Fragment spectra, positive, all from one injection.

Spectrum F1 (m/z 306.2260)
strong (>30%): 207.1383 [C13H19O2+ (C2H13NO3 lost)] 225.1486 [C13H21O3+ (C2H11NO2 lost)] 153.0914 [C9H13O2+] 137.0599 [C8H9O2+] 99.0442 [C5H7O2+] 149.0963 [C10H13O+] 95.0491 [C6H7O+]
medium (5-30%): 101.0597 [C5H9O2+] 127.0751 [C7H11O2+] 253.1437
Call: Best ion formula, uncertain: C15H32NO5+. This scan alone may not settle the call. Estimated probability 0.71. RT 1.4 min.

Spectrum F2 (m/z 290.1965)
strong (>30%): 139.0390 [C7H7O3+] 123.0441 [C7H7O2+] 237.1118
medium (5-30%): 167.1066 151.0758 [C9H11O2+] 255.1224 209.1179 [C12H17O3+ (C2H11NO2 lost)] 149.0960 [C10H13O+] 85.0650 [C5H9O+] 248.9007
Call: Best ion formula, uncertain: C14H28NO5+. This spectrum alone may not be enough to confirm it. Estimated probability 0.54. RT 1.4 min.

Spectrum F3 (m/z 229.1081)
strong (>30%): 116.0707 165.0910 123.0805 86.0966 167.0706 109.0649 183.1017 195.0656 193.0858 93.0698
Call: Losses from the precursor: CH2O2 to 183.1017. Small ions: 109.0649 C7H9O+, 93.0698 C7H9+, 86.0966 C5H12N+. Commonly read as 86.0966 (leucine or isoleucine immonium), though other structures fit. Formula: undetermined. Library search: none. RT 1.4 min.

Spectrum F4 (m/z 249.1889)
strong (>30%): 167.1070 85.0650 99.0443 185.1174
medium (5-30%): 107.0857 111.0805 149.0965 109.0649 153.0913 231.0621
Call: Formula: undetermined. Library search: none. RT 1.4 min.

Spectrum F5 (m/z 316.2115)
strong (>30%): 316.2114 [C16H30NO5+ (precursor)] 216.1232 [C10H18NO4+] 165.0548 [C9H9O3+]
medium (5-30%): 159.0656 [C7H11O4+] 176.0918 [C7H14NO4+] 123.0441 [C7H7O2+] 147.0441 [C9H7O2+] 87.0442 [C4H7O2+] 102.0916 [C5H12NO+] 99.0441 [C5H7O2+]
Call: C16H30NO5+; most likely C16H29NO5 as [M+H]+. No structure assigned. Estimated probability 0.80. RT 1.5 min.
Candidates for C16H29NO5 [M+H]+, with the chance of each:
  COC(=O)CCC(=O)OCCN1C(C)(C)CC(O)CC1(C)C: 0.44
  C=C(CC(=O)OC)OOCCN1C(C)(C)CC(O)CC1(C)C: 0.19
  not listed: 0.37

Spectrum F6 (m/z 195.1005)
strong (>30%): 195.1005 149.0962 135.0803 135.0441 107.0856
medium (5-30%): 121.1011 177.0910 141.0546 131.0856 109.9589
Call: Losses from the precursor: H2O to 177.0910, CH2O2 to 149.0962, C2H4O2 to 135.0803, CH2O2 + H2O to 131.0856. Small ions: 149.0962 C10H13O+, 131.0856 C10H11+, 107.0856 C8H11+. Formula: undetermined. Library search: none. RT 1.5 min.

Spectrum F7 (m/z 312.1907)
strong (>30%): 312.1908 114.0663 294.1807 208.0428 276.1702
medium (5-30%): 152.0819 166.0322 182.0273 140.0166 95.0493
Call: Losses from the precursor: H2O to 294.1807, 2 H2O to 276.1702. Small ions: 152.0819 C7H10N3O+, 114.0663 C4H8N3O+, 95.0493 C6H7O+. Formula: undetermined. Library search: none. RT 1.5 min.

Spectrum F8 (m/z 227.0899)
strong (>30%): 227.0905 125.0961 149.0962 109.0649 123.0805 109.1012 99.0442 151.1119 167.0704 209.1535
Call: Small ions: 151.1119 C10H15O+, 149.0962 C10H13O+, 109.1012 C8H13+, 109.0649 C7H9O+, 99.0442 C5H7O2+. Formula: undetermined. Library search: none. RT 1.5 min.

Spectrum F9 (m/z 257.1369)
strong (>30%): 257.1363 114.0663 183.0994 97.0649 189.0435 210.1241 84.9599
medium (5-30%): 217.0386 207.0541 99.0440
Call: Small ions: 114.0663 C4H8N3O+, 99.0440 C5H7O2+, 97.0649 C6H9O+. Formula: undetermined. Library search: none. RT 1.5 min.

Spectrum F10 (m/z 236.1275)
strong (>30%): 236.1283 [C13H18NO3+ (precursor)] 167.0705 [C9H11O3+ (C4H7N lost)]
medium (5-30%): 70.0655 [C4H8N+] 189.0430 84.9598 207.0542 56.9653 81.0701 [C6H9+]
weak (<5%): 151.0389 [C8H7O3+ (C5H11N lost)] 214.0456
Call: C13H18NO3+; most likely C13H17NO3 as [M+H]+. No structure assigned. This scan alone may not settle the call. Estimated probability 0.75. RT 1.5 min.
Candidates, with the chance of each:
  1-(4-hydroxy-3-methoxyphenyl)-2-pyrrolidin-2-ylethanone, COc1cc(C(=O)CC2CCCN2)ccc1O as [M+H]+: 0.35
  Demethylsorbicillin, CC=CC=CC(=O)c1ccc(O)c(C)c1O as [M+NH4]+: 0.03
  not listed: 0.62

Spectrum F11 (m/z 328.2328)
strong (>30%): 89.0598 [C4H9O2+] 283.1746 [C12H27O7+ (C2H7N lost)] 133.0860 114.0662
medium (5-30%): 177.1127 [C8H17O4+] 169.0853 [C9H13O3+] 287.9852 152.0707 [C8H10NO2+] 224.0227 309.1676
Call: Best ion formula, uncertain: C14H34NO7+. Estimated probability 0.66. RT 1.5 min.
Candidates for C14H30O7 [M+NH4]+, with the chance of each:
  CCOCCOCCOCCOCCOCCOCCO: 0.19
  CCC(O)COCCOCCOCCOCCOCCO: 0.08
  not listed: 0.73

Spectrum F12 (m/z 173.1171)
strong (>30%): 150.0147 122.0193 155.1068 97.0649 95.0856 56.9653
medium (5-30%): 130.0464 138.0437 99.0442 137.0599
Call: C9H17O3+; most likely C9H16O3 as [M+H]+. No structure assigned. Much of the strong signal is not assigned to this ion. RT 1.5 min.

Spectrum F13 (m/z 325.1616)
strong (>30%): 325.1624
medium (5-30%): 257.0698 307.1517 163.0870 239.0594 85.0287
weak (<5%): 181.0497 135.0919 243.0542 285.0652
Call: Possibly a dimer of the ion at 163.0870. Losses from the precursor: H2O to 307.1517. Small ions: 85.0287 C4H5O2+. Formula: undetermined. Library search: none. RT 1.5 min.

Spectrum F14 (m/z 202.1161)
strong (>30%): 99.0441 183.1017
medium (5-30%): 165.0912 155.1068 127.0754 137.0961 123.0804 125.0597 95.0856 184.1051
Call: C10H17O4+; most likely C10H16O4 as [M+H]+. No structure assigned. The selected precursor is its M+1 isotope peak. Estimated probability 0.82. RT 1.5 min.

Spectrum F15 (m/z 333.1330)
strong (>30%): 167.0704 [C9H11O3+] 137.0598 [C8H9O2+]
medium (5-30%): 287.9846 224.0233 305.9953 288.0985
weak (<5%): 168.0738 206.0129 198.0436 178.0178
Call: Ion formula C18H21O6+; adduct and structure open. This scan alone may not settle the call. Estimated probability 0.97. RT 1.5 min.

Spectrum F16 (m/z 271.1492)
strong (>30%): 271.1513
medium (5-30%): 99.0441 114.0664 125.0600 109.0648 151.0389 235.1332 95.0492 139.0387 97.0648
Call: Small ions: 125.0600 C7H9O2+, 114.0664 C4H8N3O+, 109.0648 C7H9O+, 99.0441 C5H7O2+, 97.0648 C6H9O+, 95.0492 C6H7O+. Formula: undetermined. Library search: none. RT 1.5 min.

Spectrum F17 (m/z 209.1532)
strong (>30%): 123.0805 151.1119 [C10H15O+ (C3H6O lost)] 84.9599 99.0442 [C5H7O2+] 109.0649 [C7H9O+] 71.0495 [C4H7O+] 149.0963 [C10H13O+ (C3H8O lost)] 151.0756 [C9H11O2+ (C4H10 lost)] 107.0856 [C8H11+] 133.1014
Call: C13H21O2+; most likely C13H20O2 as [M+H]+. No structure assigned. Estimated probability 0.81. RT 1.6 min.

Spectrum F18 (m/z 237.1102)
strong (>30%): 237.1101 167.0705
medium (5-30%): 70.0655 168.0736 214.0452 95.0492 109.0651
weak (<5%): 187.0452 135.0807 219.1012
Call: Small ions: 109.0651 C7H9O+, 95.0492 C6H7O+, 70.0655 C4H8N+. Commonly read as 70.0655 (proline immonium), though other structures fit. Formula: undetermined. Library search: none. RT 1.6 min.

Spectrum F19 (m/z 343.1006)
strong (>30%): 181.0497 [C9H9O4+]
medium (5-30%): 81.0337 [C5H5O+] 325.0911 [C15H17O8+ (H2O lost)] 155.0703 [C8H11O3+] 140.0468 85.0284 [C4H5O2+]
weak (<5%): 109.0286 [C6H5O2+] 97.0284 [C5H5O2+] 69.0339 [C4H5O+] 182.0532
Call: Tentatively COc1cc(C(=O)OCC2OC(O)C(O)C(O)C2O)cc(OC)c1O or a related isomer (C15H20O10, [M+H-H2O]+). Class: Tannins. Estimated probability 0.59. RT 1.6 min.
Candidates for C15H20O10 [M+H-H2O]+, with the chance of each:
  COc1cc(C(=O)OCC2OC(O)C(O)C(O)C2O)cc(OC)c1O: 0.59
  Benzoic acid + 1O, 2MeO, O-Hex, COc1cc(C(=O)OC2OC(CO)C(O)C(O)C2O)cc(OC)c1O: 0.05
  not listed: 0.36

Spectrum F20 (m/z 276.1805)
strong (>30%): 241.1074 99.0441 [C5H7O2+] 161.0600 131.0495 [C9H7O+] 137.0596 [C8H9O2+] 165.0914 [C10H13O2+] 223.0974 189.0414 116.0710 [C5H10NO2+] 181.0853 [C10H13O3+ (C3H13NO2 lost)]
Call: C13H26NO5+; most likely C13H25NO5 as [M+H]+. No structure assigned. This scan alone may not settle the call. Estimated probability 0.74. RT 1.6 min.

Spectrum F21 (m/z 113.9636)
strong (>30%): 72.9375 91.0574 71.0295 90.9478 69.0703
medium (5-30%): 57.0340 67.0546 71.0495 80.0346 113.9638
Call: Formula: undetermined. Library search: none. RT 1.6 min.

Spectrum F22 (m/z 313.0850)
strong (>30%): 208.0429 [C10H10NO2S+] 166.0323 [C8H8NOS+]
medium (5-30%): 182.0270 [C8H8NO2S+ from *Sc1cc(NC(C)=O)ccc1O] 140.0164 [C6H6NOS+] 114.0663 271.0745 [C11H15N2O4S+ (C2H2O lost)] 151.0391 [C8H7O3+] 225.0694 [C10H13N2O2S+ (C3H4O3 lost)] 130.0501 [C5H8NO3+ from *CC(NC(C)=O)C(=O)O] 162.0220 [C5H8NO3S+ from *SCC(NC(C)=O)C(=O)O]
Call: Likely Acetaminophen mercapturate, CC(=O)Nc1ccc(O)c(SCC(NC(C)=O)C(=O)O)c1 (C13H16N2O5S, [M+H]+). Class: Carboxylic acids and derivatives. Estimated probability 0.74. RT 1.6 min.
Candidates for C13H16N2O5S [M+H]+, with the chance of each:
  Acetaminophen mercapturate, CC(=O)Nc1ccc(O)c(SCC(NC(C)=O)C(=O)O)c1: 0.74
  not listed: 0.26

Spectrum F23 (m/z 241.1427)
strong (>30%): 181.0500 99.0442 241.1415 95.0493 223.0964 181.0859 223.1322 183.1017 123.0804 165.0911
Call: Losses from the precursor: H2O to 223.1322. Small ions: 99.0442 C5H7O2+, 95.0493 C6H7O+. Formula: undetermined. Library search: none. RT 1.6 min.

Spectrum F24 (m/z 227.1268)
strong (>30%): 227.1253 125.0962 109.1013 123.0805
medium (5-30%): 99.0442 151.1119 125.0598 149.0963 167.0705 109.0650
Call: Small ions: 151.1119 C10H15O+, 149.0963 C10H13O+, 125.0598 C7H9O2+, 109.1013 C8H13+, 109.0650 C7H9O+, 99.0442 C5H7O2+. Formula: undetermined. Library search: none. RT 1.6 min.

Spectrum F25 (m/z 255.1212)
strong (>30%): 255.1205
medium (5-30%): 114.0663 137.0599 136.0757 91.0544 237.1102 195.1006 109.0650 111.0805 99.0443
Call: Losses from the precursor: H2O to 237.1102, C2H4O2 to 195.1006. Small ions: 136.0757 C8H10NO+, 114.0663 C4H8N3O+, 111.0805 C7H11O+, 109.0650 C7H9O+, 99.0443 C5H7O2+, 91.0544 C7H7+. Commonly read as 136.0757 (tyrosine immonium), 91.0544 (benzyl or tropylium), though other structures fit. Formula: undetermined. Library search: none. RT 1.7 min.

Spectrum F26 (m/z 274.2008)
strong (>30%): 91.0543 [C7H7+] 153.0911 95.0492 [C6H7O+] 99.0441 [C5H7O2+] 211.1332 [C12H19O3+ (C2H9NO lost)] 123.0440 [C7H7O2+] 109.0648 [C7H9O+]
medium (5-30%): 239.1276 232.9280 221.1180
Call: Ion formula C14H28NO4+; adduct and structure open. This scan alone may not settle the call. Estimated probability 0.94. RT 1.7 min.

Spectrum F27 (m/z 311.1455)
strong (>30%): 311.1456 [C12H19N6O4+ (precursor)] 130.0500 [C5H8NO3+]
medium (5-30%): 91.0544 [C7H7+] 293.1360 [C12H17N6O3+ (H2O lost)] 136.0758 [C8H10NO+] 114.0663 [C4H8N3O+] 137.0598 [C8H9O2+] 84.0445 [C4H6NO+] 265.1179 [C11H15N5O3+•] 129.0658 [C5H9N2O2+]
Call: Best ion formula, uncertain: C12H19N6O4+. This spectrum alone may not be enough to confirm it. Estimated probability 0.67. RT 1.7 min.
Candidates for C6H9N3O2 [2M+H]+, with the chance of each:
  histidine, NC(Cc1c[nH]cn1)C(=O)O: 0.30
  not listed: 0.70

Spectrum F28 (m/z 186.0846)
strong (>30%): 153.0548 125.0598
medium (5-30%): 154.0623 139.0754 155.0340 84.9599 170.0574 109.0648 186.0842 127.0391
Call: C9H13O4+; most likely C9H12O4 as [M+H]+. No structure assigned. The selected precursor is its M+1 isotope peak. Estimated probability 0.93. RT 1.7 min.

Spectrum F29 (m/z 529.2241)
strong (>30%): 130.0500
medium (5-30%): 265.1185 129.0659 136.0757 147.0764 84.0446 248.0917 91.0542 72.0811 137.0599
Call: Small ions: 147.0764 C5H11N2O3+, 136.0757 C8H10NO+, 130.0500 C5H8NO3+, 129.0659 C5H9N2O2+, 91.0542 C7H7+, 84.0446 C4H6NO+, 72.0811 C4H10N+. Formula: undetermined. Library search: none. RT 1.7 min.

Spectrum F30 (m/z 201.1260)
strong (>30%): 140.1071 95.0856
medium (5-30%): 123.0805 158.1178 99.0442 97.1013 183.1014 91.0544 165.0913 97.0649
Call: Small ions: 97.1013 C7H13+, 97.0649 C6H9O+, 95.0856 C7H11+, 91.0544 C7H7+. Formula: undetermined. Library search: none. RT 1.7 min.

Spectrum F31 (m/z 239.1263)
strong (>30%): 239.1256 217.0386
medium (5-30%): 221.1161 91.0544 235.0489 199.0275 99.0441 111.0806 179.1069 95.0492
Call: Losses from the precursor: H2O to 221.1161. Small ions: 111.0806 C7H11O+, 99.0441 C5H7O2+, 95.0492 C6H7O+, 91.0544 C7H7+. Commonly read as 91.0544 (benzyl or tropylium), though other structures fit. Formula: undetermined. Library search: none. RT 1.7 min.

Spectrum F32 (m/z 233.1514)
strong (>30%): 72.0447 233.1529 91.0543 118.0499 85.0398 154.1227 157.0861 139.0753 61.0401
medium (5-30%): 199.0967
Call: Best ion formula, uncertain: C13H22NaO2+. This ion alone may not settle the call. RT 1.7 min.

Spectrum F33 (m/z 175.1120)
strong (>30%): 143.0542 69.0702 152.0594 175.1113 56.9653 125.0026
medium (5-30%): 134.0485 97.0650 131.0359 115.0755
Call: Best ion formula, uncertain: C12H15O+. May be an in-source fragment. Much of the strong signal is not assigned to this ion. RT 1.8 min.

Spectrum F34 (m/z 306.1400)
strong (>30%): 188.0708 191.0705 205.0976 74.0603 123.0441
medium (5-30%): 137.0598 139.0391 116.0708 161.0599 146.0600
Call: Small ions: 74.0603 C3H8NO+. Formula: undetermined. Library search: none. RT 1.8 min.

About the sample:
Species: Homo sapiens
MS platform: Q Exactive
Study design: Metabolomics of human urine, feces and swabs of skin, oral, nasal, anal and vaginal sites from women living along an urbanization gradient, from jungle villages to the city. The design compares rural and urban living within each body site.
Clinical group: healthy
Material: vagina
Method: C18 positive ESI, Q Exactive
Extract: ethanol-water (9:1)
Project: Amerindians UrbanizationGradient
